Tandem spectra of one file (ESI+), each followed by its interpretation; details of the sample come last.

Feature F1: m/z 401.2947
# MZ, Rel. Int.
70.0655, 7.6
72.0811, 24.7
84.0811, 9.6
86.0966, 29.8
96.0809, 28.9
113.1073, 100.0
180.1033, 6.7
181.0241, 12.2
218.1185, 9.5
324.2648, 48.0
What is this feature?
Fragments with one fitting formula: 113.1073 C6H13N2+, 96.0809 C6H10N+, 86.0966 C5H12N+, 84.0811 C5H10N+, 72.0811 C4H10N+, 70.0655 C4H8N+. Often a marker: 86.0966 (leucine or isoleucine immonium); isomers are possible. Elutes at 3.0 min.

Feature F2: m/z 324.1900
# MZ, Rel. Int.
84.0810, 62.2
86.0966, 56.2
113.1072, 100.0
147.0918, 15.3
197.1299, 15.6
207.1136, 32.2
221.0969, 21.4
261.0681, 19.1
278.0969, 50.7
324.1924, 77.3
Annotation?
Fragments with one fitting formula: 147.0918 C9H11N2+, 113.1072 C6H13N2+, 86.0966 C5H12N+, 84.0810 C5H10N+. Often a marker: 86.0966 (leucine or isoleucine immonium), 84.0810 (lysine or pipecolate immonium); isomers are possible. Elutes at 3.1 min.

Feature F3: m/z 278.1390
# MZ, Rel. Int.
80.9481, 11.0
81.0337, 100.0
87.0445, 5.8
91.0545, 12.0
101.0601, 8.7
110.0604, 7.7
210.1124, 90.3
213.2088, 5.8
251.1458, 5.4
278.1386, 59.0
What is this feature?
Fragments with one fitting formula: 110.0604 C6H8NO+, 101.0601 C5H9O2+, 91.0545 C7H7+, 87.0445 C4H7O2+, 81.0337 C5H5O+. Candidate ion formulas, none certain: C15H20NO4+, score 0.62. Elutes at 3.1 min.

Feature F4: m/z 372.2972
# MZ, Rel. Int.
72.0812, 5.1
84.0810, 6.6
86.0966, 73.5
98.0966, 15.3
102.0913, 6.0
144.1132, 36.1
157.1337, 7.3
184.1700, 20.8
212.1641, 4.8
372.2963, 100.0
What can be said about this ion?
Fragments with one fitting formula: 157.1337 C8H17N2O+, 144.1132 C6H14N3O+, 102.0913 C5H12NO+, 98.0966 C6H12N+, 86.0966 C5H12N+, 84.0810 C5H10N+, 72.0812 C4H10N+. Often a marker: 86.0966 (leucine or isoleucine immonium); isomers are possible. Candidate ion formulas, none certain: C18H38N5O3+, score 0.08. Elutes at 3.3 min.

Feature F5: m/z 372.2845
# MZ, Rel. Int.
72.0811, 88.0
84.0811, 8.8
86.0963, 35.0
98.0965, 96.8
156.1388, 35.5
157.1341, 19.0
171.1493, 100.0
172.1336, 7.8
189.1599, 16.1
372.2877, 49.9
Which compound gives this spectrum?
Fragments with one fitting formula: 172.1336 C9H18NO2+, 171.1493 C9H19N2O+, 157.1341 C8H17N2O+, 156.1388 C9H18NO+, 98.0965 C6H12N+, 86.0963 C5H12N+, 84.0811 C5H10N+, 72.0811 C4H10N+. Often a marker: 86.0963 (leucine or isoleucine immonium); isomers are possible. Candidate ion formulas, none certain: C19H38N3O4+, score 0.65. The first would be C19H37N3O4 as [M+H]+. Elutes at 3.4 min.

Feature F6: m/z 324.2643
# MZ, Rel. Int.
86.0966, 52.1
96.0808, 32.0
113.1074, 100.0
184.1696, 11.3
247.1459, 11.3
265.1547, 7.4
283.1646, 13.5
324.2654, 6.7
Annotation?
Tentative composition C18H34N3O2+. Elutes at 3.4 min.

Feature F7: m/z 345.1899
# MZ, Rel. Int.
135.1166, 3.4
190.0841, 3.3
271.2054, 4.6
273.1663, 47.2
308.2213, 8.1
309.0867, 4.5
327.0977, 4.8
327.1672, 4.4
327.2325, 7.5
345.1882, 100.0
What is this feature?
Fragments with one fitting formula: 135.1166 C10H15+. Elutes at 3.5 min.

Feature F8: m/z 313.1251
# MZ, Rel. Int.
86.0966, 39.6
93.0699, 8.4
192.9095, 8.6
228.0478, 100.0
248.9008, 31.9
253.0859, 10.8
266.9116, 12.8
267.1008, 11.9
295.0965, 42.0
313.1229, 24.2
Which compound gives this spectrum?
Fragments with one fitting formula: 93.0699 C7H9+, 86.0966 C5H12N+. Often a marker: 86.0966 (leucine or isoleucine immonium); isomers are possible. Elutes at 3.5 min.

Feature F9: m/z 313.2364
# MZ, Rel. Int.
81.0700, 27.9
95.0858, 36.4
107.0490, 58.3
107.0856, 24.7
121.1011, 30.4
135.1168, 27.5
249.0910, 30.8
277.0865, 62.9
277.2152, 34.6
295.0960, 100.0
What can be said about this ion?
Losses from the precursor: 2 H2O to 277.2152. Ion formula C18H33O4+; adduct and structure open. Elutes at 3.6 min.

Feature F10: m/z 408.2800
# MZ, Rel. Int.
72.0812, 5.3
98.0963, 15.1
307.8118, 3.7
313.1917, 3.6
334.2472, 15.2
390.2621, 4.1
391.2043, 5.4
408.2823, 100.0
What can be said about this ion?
Fragments with one fitting formula: 98.0963 C6H12N+, 72.0812 C4H10N+. Elutes at 3.7 min.

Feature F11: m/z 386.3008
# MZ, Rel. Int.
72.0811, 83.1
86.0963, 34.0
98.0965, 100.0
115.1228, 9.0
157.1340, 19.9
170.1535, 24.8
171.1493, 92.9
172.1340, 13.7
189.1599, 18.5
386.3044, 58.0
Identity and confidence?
Fragments with one fitting formula: 172.1340 C9H18NO2+, 171.1493 C9H19N2O+, 157.1340 C8H17N2O+, 115.1228 C6H15N2+, 98.0965 C6H12N+, 86.0963 C5H12N+, 72.0811 C4H10N+. Often a marker: 86.0963 (leucine or isoleucine immonium); isomers are possible. Candidate ion formulas, none certain: C20H40N3O4+, score 0.54. The first would be C20H39N3O4 as [M+H]+. Elutes at 3.7 min.

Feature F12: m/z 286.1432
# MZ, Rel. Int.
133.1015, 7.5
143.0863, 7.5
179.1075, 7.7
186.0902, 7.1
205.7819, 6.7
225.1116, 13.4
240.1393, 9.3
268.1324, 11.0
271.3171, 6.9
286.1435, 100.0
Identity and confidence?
Losses from the precursor: H2O to 268.1324, CH2O2 to 240.1393. Ion formula C17H20NO3+; adduct and structure open. Elutes at 3.8 min.

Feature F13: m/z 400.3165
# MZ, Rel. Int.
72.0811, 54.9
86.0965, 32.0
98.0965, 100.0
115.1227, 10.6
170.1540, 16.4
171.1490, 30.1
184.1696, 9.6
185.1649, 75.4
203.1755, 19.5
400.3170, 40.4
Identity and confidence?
Tentative composition C21H42N3O4+. Elutes at 4.0 min.

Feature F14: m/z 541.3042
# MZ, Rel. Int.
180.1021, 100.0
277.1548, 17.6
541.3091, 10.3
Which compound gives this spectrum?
Candidate ion formulas, none certain: C26H45N4O6S+, score 0.08. Elutes at 4.1 min.

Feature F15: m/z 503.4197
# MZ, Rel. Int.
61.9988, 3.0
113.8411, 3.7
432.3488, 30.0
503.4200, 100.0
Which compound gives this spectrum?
Tentative composition C31H55N2O3+. This scan alone may not settle the call. Elutes at 4.2 min.
Candidates for C31H54N2O3 [M+H]+, with the chance of each: CC(CCC(=O)NCCCN1CCCC1)C1CCC2C3C(O)CC4CC(O)CCC4(C)C3CCC12C 21% | COC(=O)CCC(C)C1CCC2C3CCC4CC(NCCN5CCCC5)CCC4(C)C3CC(O)C12C 5% | not listed 74%

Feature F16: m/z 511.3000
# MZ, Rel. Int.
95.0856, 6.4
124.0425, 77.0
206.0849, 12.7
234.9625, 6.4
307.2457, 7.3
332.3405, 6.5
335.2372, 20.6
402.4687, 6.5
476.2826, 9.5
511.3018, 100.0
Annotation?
Fragments with one fitting formula: 95.0856 C7H11+. Elutes at 4.2 min.

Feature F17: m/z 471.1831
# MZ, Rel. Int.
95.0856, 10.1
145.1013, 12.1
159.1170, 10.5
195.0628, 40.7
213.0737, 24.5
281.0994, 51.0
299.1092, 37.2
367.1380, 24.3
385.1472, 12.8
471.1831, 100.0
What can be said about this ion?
Ion C20H32NaO11+, likely [M+Na]+ of C20H32O11; structure open. Another ion of the same compound would help confirm this. Elutes at 4.3 min.

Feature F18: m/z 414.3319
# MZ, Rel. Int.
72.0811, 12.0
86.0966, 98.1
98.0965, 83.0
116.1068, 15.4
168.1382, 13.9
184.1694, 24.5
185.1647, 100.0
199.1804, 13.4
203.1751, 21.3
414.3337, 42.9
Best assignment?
Ion C22H44N3O4+, likely [M+H]+ of C22H43N3O4; structure open. Class: Carboxylic acids and derivatives. Elutes at 4.3 min.

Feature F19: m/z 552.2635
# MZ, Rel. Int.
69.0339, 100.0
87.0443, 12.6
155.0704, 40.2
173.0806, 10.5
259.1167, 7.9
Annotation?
Likely CC(O)CC(=O)OC(C)CC(=O)OC(C)CC(=O)OC(C)CC(=O)OC(C)CC(=O)OC(C)CC(=O)O (C24H38O13, [M+NH4]+). Class: Carboxylic acids and derivatives. Elutes at 4.7 min.
Candidates for C24H38O13 [M+NH4]+, with the chance of each: CC(O)CC(=O)OC(C)CC(=O)OC(C)CC(=O)OC(C)CC(=O)OC(C)CC(=O)OC(C)CC(=O)O 79% | not listed 21%

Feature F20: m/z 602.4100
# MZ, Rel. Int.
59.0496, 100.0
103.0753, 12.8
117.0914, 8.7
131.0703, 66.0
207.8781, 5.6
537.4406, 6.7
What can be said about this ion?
Fragments with one fitting formula: 131.0703 C6H11O3+, 117.0914 C6H13O2+, 103.0753 C5H11O2+, 59.0496 C3H7O+. Elutes at 4.7 min.

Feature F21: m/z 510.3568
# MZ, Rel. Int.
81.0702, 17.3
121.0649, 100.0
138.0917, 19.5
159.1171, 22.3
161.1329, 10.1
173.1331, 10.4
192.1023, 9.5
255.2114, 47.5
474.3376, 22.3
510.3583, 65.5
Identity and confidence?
Losses from the precursor: 2 H2O to 474.3376. Ion C32H48NO4+, likely [M+H]+ of C32H47NO4; structure open. Class: Steroids and steroid derivatives. Elutes at 5.2 min.
Candidates for C32H47NO4 [M+H]+, with the chance of each: CC(=CCC(=O)NCCc1ccc(O)cc1)C1CCC2C3C(O)CC4CC(O)CCC4(C)C3CCC12C (in silico) 18% | not listed 82%

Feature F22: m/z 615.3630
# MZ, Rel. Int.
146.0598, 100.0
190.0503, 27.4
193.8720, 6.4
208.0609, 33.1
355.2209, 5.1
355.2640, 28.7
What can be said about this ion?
Tentative composition C34H51N2O8+. Class: Steroids and steroid derivatives. Elutes at 5.6 min.

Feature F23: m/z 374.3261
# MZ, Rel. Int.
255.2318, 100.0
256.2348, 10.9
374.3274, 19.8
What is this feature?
Likely bis(2-hydroxyethyl)-methyl-(2-tetradecanoyloxyethyl)azanium, CCCCCCCCCCCCCC(=O)OCC[N+](C)(CCO)CCO or a close isomer (C21H44NO4, [M]+). Elutes at 5.9 min.
Candidates for C21H44NO4 [M]+, with the chance of each: bis(2-hydroxyethyl)-methyl-(2-tetradecanoyloxyethyl)azanium, CCCCCCCCCCCCCC(=O)OCC[N+](C)(CCO)CCO 73% | not listed 27%

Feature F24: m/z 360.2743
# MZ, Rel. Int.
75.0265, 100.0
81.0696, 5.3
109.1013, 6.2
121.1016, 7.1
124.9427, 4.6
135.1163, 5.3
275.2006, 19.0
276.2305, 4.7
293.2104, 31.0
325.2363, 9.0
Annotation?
Tentative composition C19H38NO5+. Much of the strong signal is not assigned to this ion. Elutes at 6.1 min.

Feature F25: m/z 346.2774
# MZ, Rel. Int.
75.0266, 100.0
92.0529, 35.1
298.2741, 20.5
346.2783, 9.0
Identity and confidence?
Losses from the precursor: CH4S to 298.2741. Candidate ion formulas, none certain: C19H40NO2S+, score 0.22. Elutes at 6.3 min.

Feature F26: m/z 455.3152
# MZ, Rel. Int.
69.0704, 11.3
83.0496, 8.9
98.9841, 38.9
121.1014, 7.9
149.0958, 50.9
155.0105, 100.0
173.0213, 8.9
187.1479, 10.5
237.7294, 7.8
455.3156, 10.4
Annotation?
Ion formula C29H43O4+; adduct and structure open. This scan alone may not settle the call. Much of the strong signal is not assigned to this ion. Elutes at 6.5 min.

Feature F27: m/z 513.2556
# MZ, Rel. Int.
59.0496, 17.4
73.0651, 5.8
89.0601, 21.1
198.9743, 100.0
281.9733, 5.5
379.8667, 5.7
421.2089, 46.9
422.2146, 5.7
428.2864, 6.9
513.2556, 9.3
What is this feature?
Fragments with one fitting formula: 89.0601 C4H9O2+, 73.0651 C4H9O+, 59.0496 C3H7O+. Often a marker: 89.0601 (polyethylene glycol unit); isomers are possible. Elutes at 6.7 min.

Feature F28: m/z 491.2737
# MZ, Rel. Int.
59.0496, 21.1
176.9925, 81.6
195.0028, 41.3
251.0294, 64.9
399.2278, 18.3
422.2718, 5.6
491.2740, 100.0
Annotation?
Tentatively the lipid LPG O-16:1 (C22H45O8P, [M+Na]+). Elutes at 6.7 min.

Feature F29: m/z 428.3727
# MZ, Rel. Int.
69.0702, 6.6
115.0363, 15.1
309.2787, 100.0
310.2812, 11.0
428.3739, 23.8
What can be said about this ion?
Tentatively CCCCCCCCC=CCCCCCCCC(=O)OCC[N+](C)(CCO)CCO or a related isomer (C25H50NO4, [M]+). Elutes at 6.8 min.
Candidates for C25H50NO4 [M]+, with the chance of each: CCCCCCCCC=CCCCCCCCC(=O)OCC[N+](C)(CCO)CCO 57% | not listed 43%

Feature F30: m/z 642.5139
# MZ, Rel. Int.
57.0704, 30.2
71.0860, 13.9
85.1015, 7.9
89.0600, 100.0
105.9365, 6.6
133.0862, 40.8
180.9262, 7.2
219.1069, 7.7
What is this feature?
Tentatively CCCCCCCCCCCCCCCOCCOCCOCCOCCOCCOCCOCCOCCOCCO or a related isomer (C33H68O10, [M+NH4]+). Class: Organooxygen compounds. Elutes at 8.1 min.
Candidates for C33H68O10 [M+NH4]+, with the chance of each: CCCCCCCCCCCCCCCOCCOCCOCCOCCOCCOCCOCCOCCOCCO 58% | not listed 42%

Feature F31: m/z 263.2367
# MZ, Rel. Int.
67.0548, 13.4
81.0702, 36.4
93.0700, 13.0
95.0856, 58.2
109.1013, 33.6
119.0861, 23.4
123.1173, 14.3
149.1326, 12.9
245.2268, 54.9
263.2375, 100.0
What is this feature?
Losses from the precursor: H2O to 245.2268. Ion formula C18H31O+; adduct and structure open. Class: Fatty Acyls. Elutes at 8.3 min.

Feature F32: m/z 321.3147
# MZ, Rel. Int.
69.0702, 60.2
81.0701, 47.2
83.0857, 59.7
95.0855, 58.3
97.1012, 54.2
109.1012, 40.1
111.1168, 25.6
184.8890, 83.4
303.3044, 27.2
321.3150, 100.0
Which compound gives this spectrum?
Losses from the precursor: H2O to 303.3044. Ion formula C22H41O+; adduct and structure open. Class: Fatty Acyls. Elutes at 9.1 min.

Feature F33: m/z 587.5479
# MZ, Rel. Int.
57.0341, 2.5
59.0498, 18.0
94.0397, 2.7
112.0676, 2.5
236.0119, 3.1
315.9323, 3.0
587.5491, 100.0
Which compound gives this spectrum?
Fragments with one fitting formula: 94.0397 C4H4N3+, 59.0498 C3H7O+, 57.0341 C3H5O+. Elutes at 10.1 min.

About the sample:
Organism: Rattus norvegicus
Acquired on: Q Exactive
Preparation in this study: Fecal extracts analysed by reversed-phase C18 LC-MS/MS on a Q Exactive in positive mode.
This injection: material: feces; treatment: prebiotic diet
Title: ONR Primary - Rat - fecal
